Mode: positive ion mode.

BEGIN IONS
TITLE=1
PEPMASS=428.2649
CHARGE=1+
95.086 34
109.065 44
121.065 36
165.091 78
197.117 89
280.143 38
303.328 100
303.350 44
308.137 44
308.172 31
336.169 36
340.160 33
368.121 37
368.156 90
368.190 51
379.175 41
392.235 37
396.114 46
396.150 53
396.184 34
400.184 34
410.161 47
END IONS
Tentative composition C22H38NO7+. This scan alone may not settle the call. Retention 10.0 min.

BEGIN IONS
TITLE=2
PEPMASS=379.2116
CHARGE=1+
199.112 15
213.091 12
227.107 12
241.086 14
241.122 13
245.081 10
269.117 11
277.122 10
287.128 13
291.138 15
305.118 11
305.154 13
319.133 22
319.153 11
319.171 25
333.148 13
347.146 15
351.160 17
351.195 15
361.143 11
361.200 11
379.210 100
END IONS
C21H31O6+; most likely C21H30O6 as [M+H]+. No structure assigned. Retention 10.3 min.

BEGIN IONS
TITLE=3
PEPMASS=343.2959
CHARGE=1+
224.149 3
240.232 100 C15H30NO+
269.117 4
269.154 3
283.133 10
283.170 4
297.149 5
303.344 4
311.128 4
315.160 3
325.180 4
END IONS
Tentative composition C19H39N2O3+. This scan alone may not settle the call. (p = 0.83). Retention 10.0 min.

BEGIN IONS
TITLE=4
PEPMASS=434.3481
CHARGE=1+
75.045 13 C3H7O2+
85.029 4
106.087 4
108.081 6 C7H10N+
152.057 36
270.279 7 C17H36NO+
288.290 100 C17H38NO2+
434.348 67 precursor
END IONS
Ion formula C23H48NO6+; adduct and structure open. This scan alone may not settle the call. (p = 0.94). Retention 10.0 min.

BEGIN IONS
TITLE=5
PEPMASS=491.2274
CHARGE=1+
111.045 5 C6H7O2+
123.081 6 C8H11O+
135.081 5 C9H11O+
149.096 5 C10H13O+
159.081 6 C11H11O+
175.076 5 C11H11O2+
199.112 5 C14H15O+
219.102 5 C13H15O3+
219.791 8
227.106 6 C15H15O2+
231.139 5 C15H19O2+
237.128 5 C17H17O+
288.290 8
303.332 13
371.185 7 C22H27O5+
431.171 6 C23H27O8+ loss of C3H8O
431.207 6 C24H31O7+ loss of C2H4O2
447.198 5
459.164 10
473.181 7
473.219 5 C26H33O8+ loss of H2O
491.226 100 precursor
END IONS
Tentative composition C26H35O9+. (p = 0.58). Retention 10.0 min.

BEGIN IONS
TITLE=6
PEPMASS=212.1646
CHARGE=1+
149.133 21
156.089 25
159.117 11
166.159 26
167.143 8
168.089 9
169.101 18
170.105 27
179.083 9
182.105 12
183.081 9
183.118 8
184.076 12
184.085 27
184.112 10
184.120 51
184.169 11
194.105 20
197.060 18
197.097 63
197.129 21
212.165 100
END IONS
Tentative composition C12H22NO2+. Retention 9.9 min.

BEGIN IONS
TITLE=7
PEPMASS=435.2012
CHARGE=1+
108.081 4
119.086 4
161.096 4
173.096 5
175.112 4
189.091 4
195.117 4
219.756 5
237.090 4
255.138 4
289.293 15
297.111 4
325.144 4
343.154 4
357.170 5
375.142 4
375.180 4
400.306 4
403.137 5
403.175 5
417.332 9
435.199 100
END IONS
Precursor loses CH4O to 403.175, C6H12O6 to 255.138. By mass alone: 161.096 C11H13O+, 119.086 C9H11+, 108.081 C7H10N+. Retention 10.1 min.

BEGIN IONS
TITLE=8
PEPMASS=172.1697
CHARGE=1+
57.071 1 C4H9+ from *CCCC
60.045 2 C2H6NO+
116.107 10 C6H14NO+ from *N(CCCC)C(C)=O
130.159 10 C8H20N+ loss of C2H2O
172.170 100 precursor
END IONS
Likely N,N-Dibutylacetamide, CCCCN(CCCC)C(C)=O (C10H21NO, [M+H]+). (p = 0.71). Retention 10.0 min.
Chance of each structure for C10H21NO [M+H]+: N,N-Dibutylacetamide, CCCCN(CCCC)C(C)=O: 0.71; other: 0.29

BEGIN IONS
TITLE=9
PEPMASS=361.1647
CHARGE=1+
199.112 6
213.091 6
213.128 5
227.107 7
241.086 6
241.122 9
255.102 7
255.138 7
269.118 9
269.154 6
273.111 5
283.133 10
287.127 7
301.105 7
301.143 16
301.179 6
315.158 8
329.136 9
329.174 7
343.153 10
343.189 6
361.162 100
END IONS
Precursor loses C6H10O5 to 199.112. Retention 9.9 min.

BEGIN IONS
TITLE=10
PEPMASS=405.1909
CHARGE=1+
173.097 4 C12H13O+
217.757 8
239.107 5 C16H15O2+
253.123 5 C17H17O2+
257.118 5 C16H17O3+
267.102 4
267.139 5 C18H19O2+
281.155 4 C19H21O2+
285.149 5 C18H21O3+
299.128 6 C18H19O4+
299.165 4 C19H23O3+
303.336 9
313.107 5
313.144 5 C19H21O4+ loss of C3H8O3
327.159 7
331.154 4 C19H23O5+ loss of C3H6O2
345.133 5 C19H21O6+ loss of C3H8O
345.168 6
373.129 5
373.163 8
387.181 4 C22H27O6+ loss of H2O
405.190 100 precursor
END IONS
Tentative composition C22H29O7+. (p = 0.86). Retention 10.3 min.

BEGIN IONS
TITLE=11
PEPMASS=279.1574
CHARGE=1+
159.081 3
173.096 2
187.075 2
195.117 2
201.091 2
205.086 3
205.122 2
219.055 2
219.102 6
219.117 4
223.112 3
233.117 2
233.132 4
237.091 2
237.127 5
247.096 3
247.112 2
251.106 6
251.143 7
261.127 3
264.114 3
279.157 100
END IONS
Unknown. Retention 10.1 min.

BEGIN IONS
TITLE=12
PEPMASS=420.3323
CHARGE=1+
73.029 8 C3H5O2+
270.279 13 C17H36NO+
288.290 100 C17H38NO2+
420.332 67 precursor
END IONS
Tentative composition C22H46NO6+. (p = 0.81). Retention 10.1 min.

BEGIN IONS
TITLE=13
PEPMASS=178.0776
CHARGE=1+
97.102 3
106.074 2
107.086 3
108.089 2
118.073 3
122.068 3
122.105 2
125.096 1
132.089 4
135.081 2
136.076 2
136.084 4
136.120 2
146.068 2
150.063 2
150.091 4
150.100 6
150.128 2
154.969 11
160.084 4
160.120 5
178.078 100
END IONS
Unknown. Retention 9.9 min.

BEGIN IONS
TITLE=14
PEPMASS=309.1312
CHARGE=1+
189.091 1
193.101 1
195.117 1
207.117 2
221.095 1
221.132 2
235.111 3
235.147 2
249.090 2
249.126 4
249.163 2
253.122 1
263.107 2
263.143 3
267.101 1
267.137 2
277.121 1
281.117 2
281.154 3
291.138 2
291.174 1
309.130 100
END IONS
Likely calcium adduct ion: CaC14H25N2OS+. (p = 0.60). Retention 10.3 min.

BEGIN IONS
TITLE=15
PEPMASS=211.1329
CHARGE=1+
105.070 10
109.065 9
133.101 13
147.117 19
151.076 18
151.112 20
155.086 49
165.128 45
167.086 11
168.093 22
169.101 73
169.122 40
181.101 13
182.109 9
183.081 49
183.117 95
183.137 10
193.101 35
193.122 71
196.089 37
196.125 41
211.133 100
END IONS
C12H19O3+; most likely C12H18O3 as [M+H]+. No structure assigned. Retention 10.1 min.

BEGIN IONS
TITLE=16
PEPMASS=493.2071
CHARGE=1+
95.086 4 C7H11+
107.086 3 C8H11+
131.086 4 C10H11+
145.102 4 C11H13+
159.081 4 C11H11O+
161.097 3 C11H13O+
163.076 5 C10H11O2+
173.097 4 C12H13O+
175.076 4 C11H11O2+
185.097 3 C13H13O+
201.091 3 C13H13O2+
203.107 4 C13H15O2+
207.066 3 C11H11O4+
237.129 3 C17H17O+
249.127 3 C18H17O+
253.122 6 C17H17O2+
303.341 6
327.159 4 C20H23O4+
419.145 4
461.180 6 C24H29O9+ loss of CH4O
461.218 4
493.206 100 precursor
END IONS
Tentative composition C25H33O10+. (p = 0.62). Retention 10.2 min.

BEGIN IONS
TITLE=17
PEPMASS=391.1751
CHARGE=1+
157.102 4 C12H13+
187.112 4 C13H15O+
211.112 7 C15H15O+
218.949 5
239.106 7 C16H15O2+
243.102 5 C15H15O3+
243.139 4 C16H19O2+
253.123 4 C17H17O2+
271.097 4 C16H15O4+
271.134 8 C17H19O3+
285.112 4 C17H17O4+
285.149 6 C18H21O3+
299.128 7 C18H19O4+ loss of C3H8O3
303.330 4
313.144 4 C19H21O4+ loss of C2H6O3
317.138 5 C18H21O5+ loss of C3H6O2
331.117 4
331.154 9 C19H23O5+ loss of C2H4O2
331.171 4
359.146 7
373.162 5
391.174 100 precursor
END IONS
C21H27O7+; most likely C21H26O7 as [M+H]+. No structure assigned. (p = 0.82). Retention 10.3 min.

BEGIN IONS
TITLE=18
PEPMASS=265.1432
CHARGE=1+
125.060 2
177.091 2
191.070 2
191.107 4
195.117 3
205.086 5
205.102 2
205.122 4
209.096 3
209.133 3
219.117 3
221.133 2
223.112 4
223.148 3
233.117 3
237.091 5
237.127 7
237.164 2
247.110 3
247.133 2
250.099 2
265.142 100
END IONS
Precursor loses H2O to 247.133, CH4O to 233.117, C2H4O2 to 205.122. By mass alone: 125.060 C7H9O2+. Retention 10.1 min.

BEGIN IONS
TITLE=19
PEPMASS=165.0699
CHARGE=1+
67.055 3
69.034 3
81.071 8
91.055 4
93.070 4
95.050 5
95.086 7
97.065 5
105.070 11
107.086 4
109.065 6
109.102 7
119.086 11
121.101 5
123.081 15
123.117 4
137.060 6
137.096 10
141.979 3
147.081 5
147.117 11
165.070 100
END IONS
By mass alone: 91.055 C7H7+. Retention 10.1 min.

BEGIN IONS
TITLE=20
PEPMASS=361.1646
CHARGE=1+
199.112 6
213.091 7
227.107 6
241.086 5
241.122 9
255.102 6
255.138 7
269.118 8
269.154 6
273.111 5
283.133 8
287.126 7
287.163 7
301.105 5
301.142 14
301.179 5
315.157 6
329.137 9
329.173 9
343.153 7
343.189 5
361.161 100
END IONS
Precursor loses C6H10O5 to 199.112. Retention 10.3 min.

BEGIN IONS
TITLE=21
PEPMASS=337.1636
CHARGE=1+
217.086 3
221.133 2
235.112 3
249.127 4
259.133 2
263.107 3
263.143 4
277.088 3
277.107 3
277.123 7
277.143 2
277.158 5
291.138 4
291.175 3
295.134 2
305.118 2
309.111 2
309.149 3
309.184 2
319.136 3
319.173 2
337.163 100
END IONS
Precursor loses C2H4O2 to 277.143. Retention 9.9 min.

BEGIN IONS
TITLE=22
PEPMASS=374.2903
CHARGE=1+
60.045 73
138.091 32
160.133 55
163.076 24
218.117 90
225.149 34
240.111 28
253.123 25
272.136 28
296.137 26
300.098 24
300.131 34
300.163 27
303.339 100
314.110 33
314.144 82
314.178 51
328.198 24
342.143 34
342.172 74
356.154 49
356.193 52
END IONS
Tentative composition C20H40NO5+. This scan alone may not settle the call. Retention 10.1 min.

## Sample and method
Listed for the study as a whole: Synechococcus, environmental samples
MS platform: Orbitrap QExactive HF
Preparation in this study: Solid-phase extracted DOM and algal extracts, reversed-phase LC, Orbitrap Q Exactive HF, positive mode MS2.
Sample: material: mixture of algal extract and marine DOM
Dataset: DOM Interlab-LCMS 2021 - lab15
Repository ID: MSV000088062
